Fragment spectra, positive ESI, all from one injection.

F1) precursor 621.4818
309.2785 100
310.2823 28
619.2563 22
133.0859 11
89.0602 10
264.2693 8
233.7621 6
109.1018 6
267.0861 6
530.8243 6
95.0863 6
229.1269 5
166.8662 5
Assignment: Small ions: 109.1018 C8H13+, 95.0863 C7H11+, 89.0602 C4H9O2+. Observed at 20.1 min.

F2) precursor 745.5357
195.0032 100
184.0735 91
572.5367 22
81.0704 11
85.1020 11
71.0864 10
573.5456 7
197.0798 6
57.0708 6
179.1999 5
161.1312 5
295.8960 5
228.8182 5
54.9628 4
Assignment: Small ions: 85.1020 C6H13+, 81.0704 C6H9+, 71.0864 C5H11+, 57.0708 C4H9+. Observed at 20.1 min.

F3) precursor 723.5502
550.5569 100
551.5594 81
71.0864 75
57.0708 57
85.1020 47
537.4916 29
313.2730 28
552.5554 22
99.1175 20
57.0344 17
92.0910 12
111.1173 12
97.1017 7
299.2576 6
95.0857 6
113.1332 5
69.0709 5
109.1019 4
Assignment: Small ions: 113.1332 C8H17+, 111.1173 C8H15+, 99.1175 C7H15+, 97.1017 C7H13+, 95.0857 C7H11+, 85.1020 C6H13+, 71.0864 C5H11+, 57.0708 C4H9+, 57.0344 C3H5O+. Observed at 20.1 min.

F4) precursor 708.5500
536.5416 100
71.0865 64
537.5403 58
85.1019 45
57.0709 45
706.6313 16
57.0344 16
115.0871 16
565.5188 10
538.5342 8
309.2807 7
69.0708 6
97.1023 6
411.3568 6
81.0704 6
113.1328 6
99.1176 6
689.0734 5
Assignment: Small ions: 115.0871 C5H11N2O+, 113.1328 C8H17+, 99.1176 C7H15+, 97.1023 C7H13+, 85.1019 C6H13+, 81.0704 C6H9+, 71.0865 C5H11+, 69.0708 C5H9+, 57.0344 C3H5O+. Observed at 20.1 min.

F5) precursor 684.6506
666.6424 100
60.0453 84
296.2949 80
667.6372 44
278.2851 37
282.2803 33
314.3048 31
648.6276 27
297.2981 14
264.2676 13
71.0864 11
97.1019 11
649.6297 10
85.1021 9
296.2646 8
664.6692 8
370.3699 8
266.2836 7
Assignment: Tentatively the lipid Cer 42:0;O4 (C42H85NO5, [M+H]+). Estimated probability 0.84. Observed at 20.1 min.
Fragment ions: 60.0453 = C2H6NO+; 71.0864 = C5H11+; 85.1021 = C6H13+; 97.1019 = C7H13+; 278.2851 = C19H36N+; 282.2803 = C18H36NO+; 296.2949 = C19H38NO+; 370.3699 = C23H48NO2+; 666.6424 = C42H84NO4+ (loss of H2O)

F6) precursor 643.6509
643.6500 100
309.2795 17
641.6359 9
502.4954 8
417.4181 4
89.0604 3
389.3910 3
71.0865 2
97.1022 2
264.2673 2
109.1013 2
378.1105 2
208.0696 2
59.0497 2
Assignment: Tentative composition C43H83N2O+. A better scan would help confirm this. Observed at 20.1 min.

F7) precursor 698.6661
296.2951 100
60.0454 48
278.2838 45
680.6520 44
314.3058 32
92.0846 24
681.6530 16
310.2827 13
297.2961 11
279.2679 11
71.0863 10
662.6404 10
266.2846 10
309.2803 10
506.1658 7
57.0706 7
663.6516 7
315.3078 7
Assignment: Likely the lipid Cer 43:0;O4 (C43H87NO5, [M+H]+). A better scan would help confirm this. Estimated probability 0.80. Observed at 20.1 min.
Fragment ions: 57.0706 = C4H9+; 60.0454 = C2H6NO+; 71.0863 = C5H11+; 266.2846 = C18H36N+; 296.2951 = C19H38NO+; 309.2803 = C20H37O2+; 314.3058 = C19H40NO2+

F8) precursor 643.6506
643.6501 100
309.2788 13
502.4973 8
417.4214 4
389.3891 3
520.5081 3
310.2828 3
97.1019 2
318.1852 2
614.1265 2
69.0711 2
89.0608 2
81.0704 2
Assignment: Tentative composition C43H83N2O+. A better scan would help confirm this. Observed at 20.1 min.

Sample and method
Source: Theonella swinhoei
Mass spectrometer: Q Exactive
Preparation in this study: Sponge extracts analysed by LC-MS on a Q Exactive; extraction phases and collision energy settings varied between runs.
Sample metadata: extract: 2-phase extraction
Project: Theonella swinhoei (white chemotype)
MassIVE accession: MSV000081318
